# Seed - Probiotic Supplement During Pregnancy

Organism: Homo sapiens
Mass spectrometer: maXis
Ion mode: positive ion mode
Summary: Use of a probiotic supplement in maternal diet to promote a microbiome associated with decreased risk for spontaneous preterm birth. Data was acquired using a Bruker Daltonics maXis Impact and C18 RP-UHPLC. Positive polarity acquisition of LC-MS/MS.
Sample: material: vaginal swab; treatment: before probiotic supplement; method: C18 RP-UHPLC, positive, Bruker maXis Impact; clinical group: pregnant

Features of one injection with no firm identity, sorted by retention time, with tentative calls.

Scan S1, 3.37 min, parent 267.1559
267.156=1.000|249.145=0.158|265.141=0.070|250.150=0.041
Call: Tentatively Brassylic acid, O=C(O)CCCCCCCCCCCC(=O)O or a related isomer (C13H24O4, [M+Na]+). Confidence 0.54.
Peak assignments: 249.145 = C13H22NaO3+ (loss of H2O); 267.156 = precursor
Possible structures for C13H24O4 [M+Na]+ (probability): Brassylic acid, O=C(O)CCCCCCCCCCCC(=O)O, p=41%; 7-Megastigmene-3,5,6,9-tetraol, CC(O)C=CC1(O)C(C)(C)CC(O)CC1(C)O, p=3%; other, p=56%

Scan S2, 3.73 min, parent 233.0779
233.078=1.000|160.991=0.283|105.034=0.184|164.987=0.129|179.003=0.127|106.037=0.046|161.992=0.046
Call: Ion formula C11H14NaO4+; adduct and structure open.

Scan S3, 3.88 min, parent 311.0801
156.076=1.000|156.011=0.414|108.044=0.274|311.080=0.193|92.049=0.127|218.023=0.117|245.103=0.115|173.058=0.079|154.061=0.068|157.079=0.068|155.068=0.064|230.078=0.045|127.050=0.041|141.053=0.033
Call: [M+H]+ of C12H14N4O4S, probably Sulfadimethoxine, COc1cc(NS(=O)(=O)c2ccc(N)cc2)nc(OC)n1. Likely class: Benzene and substituted derivatives. Confidence 0.79.
Peak assignments: 92.049 = C6H6N+ (*c1ccc(N)cc1); 108.044 = C6H6NO+; 127.050 = C5H7N2O2+; 154.061 = C6H8N3O2+ (*Nc1cc(OC)nc(OC)n1); 156.011 = C6H6NO2S+ (*S(=O)(=O)c1ccc(N)cc1); 156.076 = C6H10N3O2+ (*Nc1cc(OC)nc(OC)n1); 173.058 = C6H9N2O4+; 218.023 = C6H8N3O4S+ (*S(=O)(=O)Nc1cc(OC)nc(OC)n1); 245.103 = C12H13N4O2+ (loss of H2O2S); 311.080 = precursor
Possible structures for C12H14N4O4S [M+H]+ (probability): Sulfadimethoxine, COc1cc(NS(=O)(=O)c2ccc(N)cc2)nc(OC)n1, p=79%; sulphamoprine, COc1cc(OC)nc(NS(=O)(=O)c2ccc(N)cc2)n1, p=9%; Sulfadoxine, COc1ncnc(NS(=O)(=O)c2ccc(N)cc2)c1OC, p=5%; other, p=7%

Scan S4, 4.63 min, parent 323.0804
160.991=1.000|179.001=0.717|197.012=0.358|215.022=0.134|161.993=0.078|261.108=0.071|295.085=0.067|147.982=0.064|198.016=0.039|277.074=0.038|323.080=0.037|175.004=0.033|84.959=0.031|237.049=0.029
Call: Reads as metal adduct ion. Confidence 0.71.

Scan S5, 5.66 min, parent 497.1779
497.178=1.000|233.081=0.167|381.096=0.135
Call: Tentative composition C25H30NaO9+. A better scan would help confirm this. Confidence 0.82.
Peak assignments: 381.096 = C19H18NaO7+; 497.178 = precursor

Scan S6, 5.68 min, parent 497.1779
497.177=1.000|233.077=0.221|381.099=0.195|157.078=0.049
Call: Tentative composition C25H30NaO9+. A better scan would help confirm this. Confidence 0.82.
Peak assignments: 233.077 = C11H14NaO4+; 381.099 = C19H18NaO7+; 497.177 = precursor

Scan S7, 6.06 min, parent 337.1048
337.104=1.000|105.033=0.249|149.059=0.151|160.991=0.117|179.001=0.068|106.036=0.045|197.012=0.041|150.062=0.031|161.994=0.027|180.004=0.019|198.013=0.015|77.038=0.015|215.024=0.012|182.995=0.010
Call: [M+Na]+ of C18H18O5, probably Diethylene glycol dibenzoate, O=C(OCCOCCOC(=O)c1ccccc1)c1ccccc1. Likely class: Benzene and substituted derivatives. Confidence 0.86.
Possible structures for C18H18O5 [M+Na]+ (probability): Diethylene glycol dibenzoate, O=C(OCCOCCOC(=O)c1ccccc1)c1ccccc1, p=86%; other, p=14%

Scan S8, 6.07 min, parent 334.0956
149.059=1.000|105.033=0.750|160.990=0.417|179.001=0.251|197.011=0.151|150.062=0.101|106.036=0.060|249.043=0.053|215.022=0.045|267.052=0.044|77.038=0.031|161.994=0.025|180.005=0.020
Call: Tentative formulas, best first: C15H17N3O4P+ (score 0.13, explains 96%).

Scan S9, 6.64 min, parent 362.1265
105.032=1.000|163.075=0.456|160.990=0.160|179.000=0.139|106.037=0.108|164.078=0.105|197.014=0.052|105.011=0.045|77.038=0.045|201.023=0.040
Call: Tentative formulas, best first: C17H21N3O4P+ (score 0.09, explains 100%).

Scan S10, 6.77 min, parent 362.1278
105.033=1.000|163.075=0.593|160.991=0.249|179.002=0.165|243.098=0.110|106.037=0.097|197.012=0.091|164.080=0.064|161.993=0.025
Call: Tentative formulas, best first: C17H21N3O4P+ (score 0.08, explains 95%).

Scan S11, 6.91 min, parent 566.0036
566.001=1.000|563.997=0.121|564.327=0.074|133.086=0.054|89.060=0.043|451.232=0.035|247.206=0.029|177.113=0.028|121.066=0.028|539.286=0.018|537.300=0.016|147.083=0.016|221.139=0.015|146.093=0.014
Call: By mass alone: 89.060 C4H9O2+. Commonly read as 89.060 (polyethylene glycol unit), though other structures fit.

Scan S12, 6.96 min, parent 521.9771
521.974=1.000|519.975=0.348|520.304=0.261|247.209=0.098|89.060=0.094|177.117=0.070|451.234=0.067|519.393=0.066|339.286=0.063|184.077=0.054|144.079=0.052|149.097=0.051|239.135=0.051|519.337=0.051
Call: By mass alone: 89.060 C4H9O2+. Commonly read as 89.060 (polyethylene glycol unit), though other structures fit.

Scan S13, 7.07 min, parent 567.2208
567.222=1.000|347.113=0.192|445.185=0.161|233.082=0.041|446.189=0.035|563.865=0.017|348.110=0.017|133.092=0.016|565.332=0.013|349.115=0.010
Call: Likely formula C29H36O10 ([M+Na]+, ion C29H36NaO10+). Confidence 0.82.
Peak assignments: 233.082 = C13H13O4+; 567.222 = precursor

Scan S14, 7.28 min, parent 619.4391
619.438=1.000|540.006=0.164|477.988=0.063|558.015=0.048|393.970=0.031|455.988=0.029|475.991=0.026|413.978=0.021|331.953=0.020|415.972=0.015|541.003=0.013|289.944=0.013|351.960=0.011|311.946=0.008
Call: Ion formula C31H64NaO10+; adduct and structure open. Another ion of the same compound would help confirm this.

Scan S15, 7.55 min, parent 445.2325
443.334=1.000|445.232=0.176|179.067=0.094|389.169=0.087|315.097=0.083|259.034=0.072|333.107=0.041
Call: Tentative composition C20H39NaO7P+. Much of the strong signal is not assigned to this ion.

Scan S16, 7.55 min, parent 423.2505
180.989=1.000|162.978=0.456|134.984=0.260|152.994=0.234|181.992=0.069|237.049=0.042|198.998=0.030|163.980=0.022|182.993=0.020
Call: [M+H]+ of C20H39O7P; best candidate, uncertain: dibutyl 2-dibutoxyphosphorylbutanedioate, CCCCOC(=O)CC(C(=O)OCCCC)P(=O)(OCCCC)OCCCC. Likely class: Organic phosphonic acids and derivatives. Confidence 0.64.
Peak assignments: 134.984 = C3H4O4P+; 152.994 = C3H6O5P+; 162.978 = C4H4O5P+; 180.989 = C4H6O6P+
Possible structures for C20H39O7P [M+H]+ (probability): dibutyl 2-dibutoxyphosphorylbutanedioate, CCCCOC(=O)CC(C(=O)OCCCC)P(=O)(OCCCC)OCCCC, p=64%; other, p=36%

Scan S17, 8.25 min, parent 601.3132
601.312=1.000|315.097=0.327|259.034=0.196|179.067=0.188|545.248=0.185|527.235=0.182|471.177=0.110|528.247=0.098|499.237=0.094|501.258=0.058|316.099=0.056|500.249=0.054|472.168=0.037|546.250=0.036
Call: Likely formula C28H51O10P ([M+Na]+, ion C28H51NaO10P+). Confidence 0.83.
Peak assignments: 179.067 = C8H12NaO3+; 471.177 = C20H33NaO9P+; 527.235 = C24H41NaO9P+ (loss of C4H10O); 545.248 = C24H43NaO10P+ (loss of C4H8); 601.312 = precursor

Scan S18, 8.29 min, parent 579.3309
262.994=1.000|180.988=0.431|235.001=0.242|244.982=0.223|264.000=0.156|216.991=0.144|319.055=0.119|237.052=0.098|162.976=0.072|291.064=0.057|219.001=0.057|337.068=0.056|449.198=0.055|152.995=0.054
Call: Likely formula C28H51O10P ([M+H]+, ion C28H52O10P+). A better scan would help confirm this. Confidence 0.79.
Peak assignments: 152.995 = C3H6O5P+; 180.988 = C4H6O6P+; 216.991 = C7H6O6P+; 244.982 = C8H6O7P+; 262.994 = C8H8O8P+; 337.068 = C12H18O9P+; 449.198 = C20H34O9P+
Possible structures for C28H51O10P [M+H]+ (probability): CCCCOC(=O)CC(C(=O)OCCCC)P(=O)(OCCCC)C(CC(=O)OCCCC)C(=O)OCCCC (in silico), p=13%; other, p=87%

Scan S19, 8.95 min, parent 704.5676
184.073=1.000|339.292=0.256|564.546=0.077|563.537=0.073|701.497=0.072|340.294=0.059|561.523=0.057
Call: Tentative composition C39H79NO7P+. Likely class: Glycerophospholipids. Confidence 0.87.
Peak assignments: 184.073 = C5H15NO4P+; 339.292 = C21H39O3+; 563.537 = C37H71O3+

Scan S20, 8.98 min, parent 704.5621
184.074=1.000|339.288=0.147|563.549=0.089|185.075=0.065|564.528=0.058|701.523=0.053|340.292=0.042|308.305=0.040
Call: Tentative composition C39H79NO7P+. Likely class: Glycerophospholipids. Confidence 0.87.
Peak assignments: 184.074 = C5H15NO4P+; 339.288 = C21H39O3+

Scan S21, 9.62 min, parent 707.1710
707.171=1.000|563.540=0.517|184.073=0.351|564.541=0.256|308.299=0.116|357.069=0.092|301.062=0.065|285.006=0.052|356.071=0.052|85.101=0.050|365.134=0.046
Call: Reads as siloxane background ion. A better scan would help confirm this. Confidence 0.93.

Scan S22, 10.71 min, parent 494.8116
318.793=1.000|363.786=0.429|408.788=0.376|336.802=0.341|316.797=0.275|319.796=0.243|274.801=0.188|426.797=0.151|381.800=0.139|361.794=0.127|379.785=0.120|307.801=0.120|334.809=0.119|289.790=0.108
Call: Reads as inorganic or metal-containing ion. Confidence 0.80.

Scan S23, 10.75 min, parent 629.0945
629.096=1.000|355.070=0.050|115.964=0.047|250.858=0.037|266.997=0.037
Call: Reads as siloxane background ion. A better scan would help confirm this. Confidence 0.93.

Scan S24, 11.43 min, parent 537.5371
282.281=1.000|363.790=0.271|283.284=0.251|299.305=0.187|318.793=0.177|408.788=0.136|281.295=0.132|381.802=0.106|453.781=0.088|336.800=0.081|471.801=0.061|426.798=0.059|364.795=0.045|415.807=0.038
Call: Tentatively N-[2-(hexadecanoylamino)ethyl]hexadecanamide, CCCCCCCCCCCCCCCC(=O)NCCNC(=O)CCCCCCCCCCCCCCC or a related isomer (C34H68N2O2, [M+H]+). Likely class: Fatty Acyls. Confidence 0.65.
Peak assignments: 281.295 = C18H37N2+; 282.281 = C18H36NO+; 299.305 = C18H39N2O+
Possible structures for C34H68N2O2 [M+H]+ (probability): N-[2-(hexadecanoylamino)ethyl]hexadecanamide, CCCCCCCCCCCCCCCC(=O)NCCNC(=O)CCCCCCCCCCCCCCC, p=65%; other, p=35%

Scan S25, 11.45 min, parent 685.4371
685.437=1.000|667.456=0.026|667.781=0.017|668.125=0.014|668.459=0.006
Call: Tentative composition C42H63NaO4P+. Another ion of the same compound would help confirm this.

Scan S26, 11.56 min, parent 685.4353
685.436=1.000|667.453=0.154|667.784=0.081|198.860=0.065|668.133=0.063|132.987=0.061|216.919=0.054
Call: Tentative composition C42H63NaO4P+. Another ion of the same compound would help confirm this.

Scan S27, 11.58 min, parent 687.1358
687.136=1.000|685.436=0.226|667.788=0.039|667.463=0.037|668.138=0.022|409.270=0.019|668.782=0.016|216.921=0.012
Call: Reads as inorganic or metal-containing ion. A better scan would help confirm this. Confidence 0.66.

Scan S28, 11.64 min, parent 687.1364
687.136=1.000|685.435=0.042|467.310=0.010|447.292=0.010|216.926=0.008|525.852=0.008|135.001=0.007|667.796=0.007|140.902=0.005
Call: Reads as inorganic or metal-containing ion. A better scan would help confirm this. Confidence 0.74.

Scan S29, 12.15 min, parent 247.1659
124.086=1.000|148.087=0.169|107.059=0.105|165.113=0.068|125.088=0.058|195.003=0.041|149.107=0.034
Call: Tentative composition C12H19N6+. Confidence 0.74.
Peak assignments: 124.086 = C6H10N3+; 148.087 = C8H10N3+ (loss of C4H9N3); 165.113 = C8H13N4+ (loss of C4H6N2)

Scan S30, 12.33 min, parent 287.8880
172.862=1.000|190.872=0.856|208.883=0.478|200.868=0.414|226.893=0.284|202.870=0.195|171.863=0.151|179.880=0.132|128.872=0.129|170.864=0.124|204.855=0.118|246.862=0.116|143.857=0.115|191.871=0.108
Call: Reads as inorganic or metal-containing ion. Confidence 0.80.

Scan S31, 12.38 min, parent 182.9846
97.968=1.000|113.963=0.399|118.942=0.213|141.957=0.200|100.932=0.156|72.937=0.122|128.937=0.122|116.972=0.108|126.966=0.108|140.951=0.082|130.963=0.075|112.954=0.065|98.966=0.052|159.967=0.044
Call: Reads as inorganic or metal-containing ion. Confidence 0.80.
